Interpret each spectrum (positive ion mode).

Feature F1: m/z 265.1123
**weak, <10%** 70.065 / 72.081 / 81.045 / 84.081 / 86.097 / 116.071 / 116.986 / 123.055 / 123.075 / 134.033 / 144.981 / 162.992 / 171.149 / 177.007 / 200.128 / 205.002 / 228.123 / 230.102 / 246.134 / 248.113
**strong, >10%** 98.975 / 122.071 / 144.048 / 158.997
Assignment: Tentative composition C12H17N4OS+. Class: Diazines. This scan alone may not settle the call. Estimated probability 0.86. RT 16 s.
Peak assignments: m/z 144.048 C6H10NOS+ loss of C6H7N3 | m/z 122.071 C6H8N3+ loss of C6H9NOS | m/z 84.081 C5H10N+ loss of C7H7N3OS | m/z 70.065 C4H8N+ loss of C8H9N3OS

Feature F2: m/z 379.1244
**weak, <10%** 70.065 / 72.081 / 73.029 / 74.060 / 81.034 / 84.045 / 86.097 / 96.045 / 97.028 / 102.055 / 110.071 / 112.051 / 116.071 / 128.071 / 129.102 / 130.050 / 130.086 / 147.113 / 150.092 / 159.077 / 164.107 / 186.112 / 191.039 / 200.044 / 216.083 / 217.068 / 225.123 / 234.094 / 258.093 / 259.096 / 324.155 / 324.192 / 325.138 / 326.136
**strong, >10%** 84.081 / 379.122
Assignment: Low-mass fragments fit 164.107 C10H14NO+, 159.077 C6H11N2O3+, 150.092 C9H12NO+, 147.113 C6H15N2O2+, 130.050 C5H8NO3+, 116.071 C5H10NO2+, 102.055 C4H8NO2+, 96.045 C5H6NO+, 86.097 C5H12N+, 84.081 C5H10N+, 84.045 C4H6NO+, 81.034 C5H5O+, 74.060 C3H8NO+, 73.029 C3H5O2+, 72.081 C4H10N+, 70.065 C4H8N+. Often a marker: 86.097 (leucine or isoleucine immonium), 84.081 (lysine or pipecolate immonium), 84.045 (glutamate or glutamine fragment); isomers are possible. RT 18 s.

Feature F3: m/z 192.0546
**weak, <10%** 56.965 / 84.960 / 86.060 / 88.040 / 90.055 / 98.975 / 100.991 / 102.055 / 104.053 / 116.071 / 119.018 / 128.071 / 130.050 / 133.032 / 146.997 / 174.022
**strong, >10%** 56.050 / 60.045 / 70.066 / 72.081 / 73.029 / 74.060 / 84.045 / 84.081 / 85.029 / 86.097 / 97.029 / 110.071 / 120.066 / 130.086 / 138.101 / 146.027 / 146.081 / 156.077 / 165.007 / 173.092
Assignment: Losses from the precursor: HCl to 156.077. Low-mass fragments fit 146.081 C6H12NO3+, 130.086 C6H12NO2+, 130.050 C5H8NO3+, 116.071 C5H10NO2+, 102.055 C4H8NO2+, 97.029 C5H5O2+, 90.055 C3H8NO2+, 88.040 C3H6NO2+, 86.060 C4H8NO+, 85.029 C4H5O2+, 84.081 C5H10N+, 84.045 C4H6NO+, 74.060 C3H8NO+, 73.029 C3H5O2+, 72.081 C4H10N+, 70.066 C4H8N+, 60.045 C2H6NO+, 56.050 C3H6N+. Often a marker: 84.081 (lysine or pipecolate immonium), 84.045 (glutamate or glutamine fragment), 70.066 (proline immonium); isomers are possible. RT 20 s.

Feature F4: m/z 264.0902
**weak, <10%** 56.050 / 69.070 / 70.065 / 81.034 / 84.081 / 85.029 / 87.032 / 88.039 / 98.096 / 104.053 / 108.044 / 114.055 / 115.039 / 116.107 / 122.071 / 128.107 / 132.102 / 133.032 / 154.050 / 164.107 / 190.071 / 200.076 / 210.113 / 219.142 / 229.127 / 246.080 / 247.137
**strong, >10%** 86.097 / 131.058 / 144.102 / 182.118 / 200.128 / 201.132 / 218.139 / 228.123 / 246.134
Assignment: Low-mass fragments fit 98.096 C6H12N+, 88.039 C3H6NO2+, 86.097 C5H12N+. Often a marker: 86.097 (leucine or isoleucine immonium); isomers are possible. RT 22 s.

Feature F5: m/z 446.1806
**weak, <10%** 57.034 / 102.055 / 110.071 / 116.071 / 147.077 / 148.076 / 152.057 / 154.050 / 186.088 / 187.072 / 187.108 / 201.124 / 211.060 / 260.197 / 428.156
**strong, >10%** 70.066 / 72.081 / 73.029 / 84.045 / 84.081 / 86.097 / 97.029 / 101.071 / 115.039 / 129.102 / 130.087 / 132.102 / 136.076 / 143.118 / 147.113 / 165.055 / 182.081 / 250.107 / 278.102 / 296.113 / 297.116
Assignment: Low-mass fragments fit 154.050 C7H8NO3+, 147.113 C6H15N2O2+, 147.077 C5H11N2O3+, 130.087 C6H12NO2+, 116.071 C5H10NO2+, 115.039 C5H7O3+, 110.071 C5H8N3+, 102.055 C4H8NO2+, 101.071 C4H9N2O+, 97.029 C5H5O2+, 86.097 C5H12N+, 84.081 C5H10N+, 84.045 C4H6NO+, 73.029 C3H5O2+, 72.081 C4H10N+, 70.066 C4H8N+, 57.034 C3H5O+. Often a marker: 86.097 (leucine or isoleucine immonium), 84.081 (lysine or pipecolate immonium), 70.066 (proline immonium); isomers are possible. RT 23 s.

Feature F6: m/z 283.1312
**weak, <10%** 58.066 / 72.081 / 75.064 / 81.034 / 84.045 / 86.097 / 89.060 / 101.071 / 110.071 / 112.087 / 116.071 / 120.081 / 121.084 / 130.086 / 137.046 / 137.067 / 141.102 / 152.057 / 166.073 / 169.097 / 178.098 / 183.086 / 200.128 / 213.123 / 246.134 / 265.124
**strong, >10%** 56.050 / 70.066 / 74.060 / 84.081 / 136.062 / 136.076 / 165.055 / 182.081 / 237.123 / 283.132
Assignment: Low-mass fragments fit 116.071 C5H10NO2+, 86.097 C5H12N+, 84.081 C5H10N+, 84.045 C4H6NO+, 74.060 C3H8NO+, 72.081 C4H10N+, 70.066 C4H8N+, 56.050 C3H6N+. Often a marker: 84.081 (lysine or pipecolate immonium), 70.066 (proline immonium); isomers are possible. RT 27 s.

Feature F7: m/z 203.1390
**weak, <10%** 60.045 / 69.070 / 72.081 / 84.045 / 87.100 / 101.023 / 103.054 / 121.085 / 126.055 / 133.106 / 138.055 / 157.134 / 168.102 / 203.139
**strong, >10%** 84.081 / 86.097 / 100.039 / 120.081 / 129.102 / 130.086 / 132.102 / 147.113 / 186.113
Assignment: Likely formula C9H18N2O3 ([M+H]+, ion C9H19N2O3+). Estimated probability 0.75. RT 45 s.
Peak assignments: m/z 203.139 C9H19N2O3+ precursor | m/z 186.113 C9H16NO3+ loss of NH3 | m/z 168.102 C9H14NO2+ loss of H2O + NH3 | m/z 157.134 C8H17N2O+ loss of CH2O2 | m/z 147.113 C6H15N2O2+ loss of C3H4O | m/z 132.102 C6H14NO2+ loss of C3H5NO | m/z 130.086 C6H12NO2+ loss of C3H7NO | m/z 126.055 C6H8NO2+ loss of C3H11NO | m/z 100.039 C4H6NO2+ loss of C5H13NO | m/z 86.097 C5H12N+ loss of C4H7NO3 | m/z 84.081 C5H10N+ loss of C4H9NO3 | m/z 69.070 C5H9+ loss of C4H10N2O3 | m/z 60.045 C2H6NO+ loss of C7H13NO2
Structure candidates for C9H18N2O3 [M+H]+, most likely first: 2-(3-aminopropanoylamino)-3-methylpentanoic acid, CCC(C)C(NC(=O)CCN)C(=O)O 0.10 | other 0.90

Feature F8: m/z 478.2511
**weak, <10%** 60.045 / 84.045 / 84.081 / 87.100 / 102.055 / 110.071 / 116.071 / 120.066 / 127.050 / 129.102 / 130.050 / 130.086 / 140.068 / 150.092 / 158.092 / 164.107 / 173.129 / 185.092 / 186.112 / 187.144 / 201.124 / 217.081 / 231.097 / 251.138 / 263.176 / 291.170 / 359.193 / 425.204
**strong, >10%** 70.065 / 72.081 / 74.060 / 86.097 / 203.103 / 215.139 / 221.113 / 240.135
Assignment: Low-mass fragments fit 116.071 C5H10NO2+, 86.097 C5H12N+, 84.081 C5H10N+, 84.045 C4H6NO+, 74.060 C3H8NO+, 72.081 C4H10N+, 70.065 C4H8N+. Often a marker: 86.097 (leucine or isoleucine immonium), 70.065 (proline immonium); isomers are possible. RT 45 s.

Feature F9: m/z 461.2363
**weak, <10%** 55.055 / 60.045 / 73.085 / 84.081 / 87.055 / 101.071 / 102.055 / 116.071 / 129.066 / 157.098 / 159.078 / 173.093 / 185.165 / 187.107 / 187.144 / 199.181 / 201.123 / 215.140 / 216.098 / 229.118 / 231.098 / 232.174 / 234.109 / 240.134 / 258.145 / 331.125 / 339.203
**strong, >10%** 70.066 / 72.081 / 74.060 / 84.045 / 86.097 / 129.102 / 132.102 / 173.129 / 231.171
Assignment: Tentative composition C21H34N4NaO6+. Another ion of the same compound would help confirm this. Estimated probability 0.62. RT 53 s.
Peak assignments: m/z 240.134 C11H18N3O3+ | m/z 234.109 C8H16N3O5+ | m/z 231.171 C11H23N2O3+ | m/z 229.118 C10H17N2O4+ | m/z 216.098 C8H14N3O4+ | m/z 201.123 C9H17N2O3+ | m/z 187.144 C9H19N2O2+ | m/z 185.165 C10H21N2O+ | m/z 173.129 C8H17N2O2+ | m/z 173.093 C7H13N2O3+ | m/z 159.078 C9H12NaO+ | m/z 157.098 C7H13N2O2+ | m/z 132.102 C6H14NO2+ | m/z 129.066 C5H9N2O2+ | m/z 102.055 C4H8NO2+ | m/z 101.071 C4H9N2O+ | m/z 87.055 C3H7N2O+ | m/z 86.097 C5H12N+ | m/z 84.081 C5H10N+ | m/z 84.045 C4H6NO+ | m/z 74.060 C3H8NO+ | m/z 72.081 C4H10N+ | m/z 70.066 C4H8N+ | m/z 60.045 C2H6NO+ | m/z 55.055 C4H7+

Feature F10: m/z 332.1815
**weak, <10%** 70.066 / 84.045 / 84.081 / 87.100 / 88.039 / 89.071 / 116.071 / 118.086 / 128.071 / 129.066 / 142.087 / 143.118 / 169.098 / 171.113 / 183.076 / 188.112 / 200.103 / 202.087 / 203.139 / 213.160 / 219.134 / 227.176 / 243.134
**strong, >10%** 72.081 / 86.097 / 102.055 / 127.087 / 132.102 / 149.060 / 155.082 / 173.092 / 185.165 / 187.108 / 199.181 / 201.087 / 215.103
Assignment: Tentatively Asp-Val-Val, CC(C)C(NC(=O)C(NC(=O)C(N)CC(=O)O)C(C)C)C(=O)O or a related isomer (C14H25N3O6, [M+H]+). Estimated probability 0.59. RT 63 s.
Peak assignments: m/z 227.176 C12H23N2O2+ loss of C2H3NO4 | m/z 215.103 C9H15N2O4+ loss of C5H11NO2 | m/z 213.160 C11H21N2O2+ loss of C3H5NO4 | m/z 203.139 C9H19N2O3+ loss of C5H7NO3 | m/z 202.087 C12H12NO2+ loss of C2H14N2O4 | m/z 201.087 C8H13N2O4+ loss of C6H13NO2 | m/z 200.103 C8H14N3O3+ loss of C6H12O3 | m/z 199.181 C11H23N2O+ loss of C3H3NO5 | m/z 187.108 C8H15N2O3+ loss of C6H11NO3 | m/z 185.165 C10H21N2O+ loss of C4H5NO5 | m/z 183.076 C8H11N2O3+ loss of C6H15NO3 | m/z 173.092 C7H13N2O3+ loss of C7H13NO3 | m/z 169.098 C8H13N2O2+ loss of C6H13NO4 | m/z 155.082 C7H11N2O2+ loss of C7H15NO4 | m/z 149.060 C9H9O2+ loss of C5H17N3O4 | m/z 143.118 C7H15N2O+ loss of C7H11NO5 | m/z 142.087 C7H12NO2+ loss of C7H14N2O4 | m/z 132.102 C6H14NO2+ | m/z 129.066 C5H9N2O2+ | m/z 128.071 C6H10NO2+ | m/z 127.087 C6H11N2O+ | m/z 118.086 C5H12NO2+ | m/z 102.055 C4H8NO2+ | m/z 88.039 C3H6NO2+ | m/z 86.097 C5H12N+ | m/z 84.081 C5H10N+ | m/z 84.045 C4H6NO+ | m/z 72.081 C4H10N+ | m/z 70.066 C4H8N+
Structure candidates for C14H25N3O6 [M+H]+, most likely first: Asp-Val-Val, CC(C)C(NC(=O)C(NC(=O)C(N)CC(=O)O)C(C)C)C(=O)O 0.59 | other 0.41

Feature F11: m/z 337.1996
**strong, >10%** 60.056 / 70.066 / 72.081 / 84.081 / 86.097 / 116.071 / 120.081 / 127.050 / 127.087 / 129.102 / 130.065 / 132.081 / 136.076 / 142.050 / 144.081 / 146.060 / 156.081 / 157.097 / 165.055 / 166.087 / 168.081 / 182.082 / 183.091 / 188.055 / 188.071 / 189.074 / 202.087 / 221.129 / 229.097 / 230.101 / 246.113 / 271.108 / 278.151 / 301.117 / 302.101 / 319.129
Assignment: Low-mass fragments fit 157.097 C7H13N2O2+, 156.081 C11H10N+, 144.081 C10H10N+, 136.076 C8H10NO+, 132.081 C9H10N+, 130.065 C9H8N+, 127.050 C5H7N2O2+, 116.071 C5H10NO2+, 86.097 C5H12N+, 84.081 C5H10N+, 72.081 C4H10N+, 70.066 C4H8N+. Often a marker: 136.076 (tyrosine immonium), 130.065 (indole methylene), 86.097 (leucine or isoleucine immonium); isomers are possible. RT 67 s.

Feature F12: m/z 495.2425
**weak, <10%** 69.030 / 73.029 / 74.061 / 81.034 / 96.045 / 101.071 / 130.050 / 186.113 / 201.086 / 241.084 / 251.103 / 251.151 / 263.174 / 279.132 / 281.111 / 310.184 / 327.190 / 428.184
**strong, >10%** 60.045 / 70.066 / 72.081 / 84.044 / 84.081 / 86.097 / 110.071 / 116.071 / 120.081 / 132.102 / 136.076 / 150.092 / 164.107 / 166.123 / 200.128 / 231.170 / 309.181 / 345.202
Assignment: Low-mass fragments fit 166.123 C10H16NO+, 164.107 C10H14NO+, 150.092 C9H12NO+, 132.102 C6H14NO2+, 130.050 C5H8NO3+, 116.071 C5H10NO2+, 110.071 C5H8N3+, 101.071 C4H9N2O+, 96.045 C5H6NO+, 86.097 C5H12N+, 84.081 C5H10N+, 84.044 C4H6NO+, 81.034 C5H5O+, 74.061 C3H8NO+, 73.029 C3H5O2+, 72.081 C4H10N+, 70.066 C4H8N+, 60.045 C2H6NO+. Often a marker: 110.071 (histidine immonium), 86.097 (leucine or isoleucine immonium), 84.081 (lysine or pipecolate immonium); isomers are possible. RT 74 s.

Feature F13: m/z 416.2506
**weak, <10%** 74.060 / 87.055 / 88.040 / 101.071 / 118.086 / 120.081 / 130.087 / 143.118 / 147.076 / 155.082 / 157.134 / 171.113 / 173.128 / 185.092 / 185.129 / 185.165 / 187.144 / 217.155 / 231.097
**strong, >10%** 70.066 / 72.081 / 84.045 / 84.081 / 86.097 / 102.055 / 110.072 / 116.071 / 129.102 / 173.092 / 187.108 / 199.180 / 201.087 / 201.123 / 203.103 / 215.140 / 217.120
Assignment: Likely formula C18H33N5O6 ([M+H]+, ion C18H34N5O6+). Estimated probability 0.75. RT 84 s.
Peak assignments: m/z 231.097 C9H15N2O5+ loss of C9H19N3O | m/z 217.155 C10H21N2O3+ loss of C8H13N3O3 | m/z 217.120 C9H17N2O4+ loss of C9H17N3O2 | m/z 215.140 C10H19N2O3+ | m/z 203.103 C8H15N2O4+ | m/z 201.123 C9H17N2O3+ | m/z 201.087 C8H13N2O4+ | m/z 199.180 C11H23N2O+ | m/z 187.144 C9H19N2O2+ | m/z 187.108 C8H15N2O3+ | m/z 185.165 C10H21N2O+ | m/z 185.129 C9H17N2O2+ | m/z 185.092 C8H13N2O3+ | m/z 173.128 C8H17N2O2+ | m/z 173.092 C7H13N2O3+ | m/z 171.113 C8H15N2O2+ | m/z 157.134 C8H17N2O+ | m/z 155.082 C7H11N2O2+ | m/z 147.076 C5H11N2O3+ | m/z 143.118 C7H15N2O+ | m/z 130.087 C6H12NO2+ | m/z 118.086 C5H12NO2+ | m/z 116.071 C5H10NO2+ | m/z 110.072 C5H8N3+ | m/z 102.055 C4H8NO2+ | m/z 101.071 C4H9N2O+ | m/z 88.040 C3H6NO2+ | m/z 87.055 C3H7N2O+ | m/z 86.097 C5H12N+ | m/z 84.081 C5H10N+ | m/z 84.045 C4H6NO+ | m/z 74.060 C3H8NO+ | m/z 72.081 C4H10N+ | m/z 70.066 C4H8N+

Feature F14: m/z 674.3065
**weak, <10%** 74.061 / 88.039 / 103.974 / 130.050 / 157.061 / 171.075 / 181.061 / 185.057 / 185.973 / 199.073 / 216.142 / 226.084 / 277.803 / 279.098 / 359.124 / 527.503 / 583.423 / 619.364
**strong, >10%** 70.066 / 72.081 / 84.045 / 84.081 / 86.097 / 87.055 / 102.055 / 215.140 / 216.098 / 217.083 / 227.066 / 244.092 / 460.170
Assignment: Low-mass fragments fit 130.050 C5H8NO3+, 102.055 C4H8NO2+, 88.039 C3H6NO2+, 87.055 C3H7N2O+, 86.097 C5H12N+, 84.081 C5H10N+, 84.045 C4H6NO+, 74.061 C3H8NO+, 72.081 C4H10N+, 70.066 C4H8N+. Often a marker: 86.097 (leucine or isoleucine immonium), 84.081 (lysine or pipecolate immonium), 70.066 (proline immonium); isomers are possible. RT 85 s.

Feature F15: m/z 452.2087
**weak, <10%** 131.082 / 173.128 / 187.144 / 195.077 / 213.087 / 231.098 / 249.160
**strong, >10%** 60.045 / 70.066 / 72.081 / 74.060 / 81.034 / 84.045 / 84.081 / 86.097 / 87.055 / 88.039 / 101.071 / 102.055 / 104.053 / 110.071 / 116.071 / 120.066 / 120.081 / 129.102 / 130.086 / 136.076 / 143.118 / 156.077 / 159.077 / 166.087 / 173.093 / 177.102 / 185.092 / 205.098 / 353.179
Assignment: Candidate ion formulas, none certain: C27H26N5O2+ (score 0.17, explains 94%). Low-mass fragments fit 159.077 C6H11N2O3+, 116.071 C5H10NO2+, 102.055 C4H8NO2+, 101.071 C4H9N2O+, 88.039 C3H6NO2+, 87.055 C3H7N2O+, 86.097 C5H12N+, 84.081 C5H10N+, 84.045 C4H6NO+, 81.034 C5H5O+, 74.060 C3H8NO+, 72.081 C4H10N+, 70.066 C4H8N+, 60.045 C2H6NO+. Often a marker: 86.097 (leucine or isoleucine immonium), 84.081 (lysine or pipecolate immonium), 84.045 (glutamate or glutamine fragment); isomers are possible. RT 95 s.

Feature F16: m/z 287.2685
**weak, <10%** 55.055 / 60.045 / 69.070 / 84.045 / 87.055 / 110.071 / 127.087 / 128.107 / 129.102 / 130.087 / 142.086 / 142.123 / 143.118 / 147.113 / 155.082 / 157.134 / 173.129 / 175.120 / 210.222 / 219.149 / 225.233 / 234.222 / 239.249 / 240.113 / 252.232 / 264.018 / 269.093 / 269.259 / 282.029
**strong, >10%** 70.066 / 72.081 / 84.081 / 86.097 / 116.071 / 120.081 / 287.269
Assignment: Tentative composition C16H35N2O2+. Estimated probability 0.69. RT 97 s.
Peak assignments: m/z 287.269 C16H35N2O2+ precursor | m/z 269.259 C16H33N2O+ loss of H2O | m/z 252.232 C16H30NO+ loss of H2O + NH3 | m/z 239.249 C15H31N2+ loss of CH4O2 | m/z 234.222 C16H28N+ loss of 2 H2O + NH3 | m/z 225.233 C14H29N2+ loss of C2H6O2 | m/z 210.222 C14H28N+ loss of C2H7NO2 | m/z 173.129 C8H17N2O2+ loss of C8H18 | m/z 157.134 C8H17N2O+ loss of C8H18O | m/z 147.113 C6H15N2O2+ loss of C10H20 | m/z 143.118 C7H15N2O+ loss of C9H20O | m/z 142.123 C8H16NO+ loss of C8H19NO | m/z 142.086 C7H12NO2+ loss of C9H23N | m/z 130.087 C6H12NO2+ loss of C10H23N | m/z 128.107 C7H14NO+ loss of C9H21NO | m/z 127.087 C6H11N2O+ loss of C10H24O | m/z 116.071 C5H10NO2+ loss of C11H25N | m/z 87.055 C3H7N2O+ | m/z 86.097 C5H12N+ | m/z 84.081 C5H10N+ | m/z 84.045 C4H6NO+ | m/z 72.081 C4H10N+ | m/z 70.066 C4H8N+ | m/z 69.070 C5H9+ | m/z 60.045 C2H6NO+ | m/z 55.055 C4H7+

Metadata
Sample origin: Mus musculus
Mass spectrometer: QExactive
Study design: Male DBA/2J mice were treated chronically with paroxetine, an SSRI antidepressant, or vehicle for two weeks. Fecal pellets were collected after 1 and 2 weeks to test how the drug changes the fecal metabolome, especially bile acids.
Strain: DBA/2J
Material: feces
Time: 2 weeks
Study: Mouse Paroxetine administration
Repository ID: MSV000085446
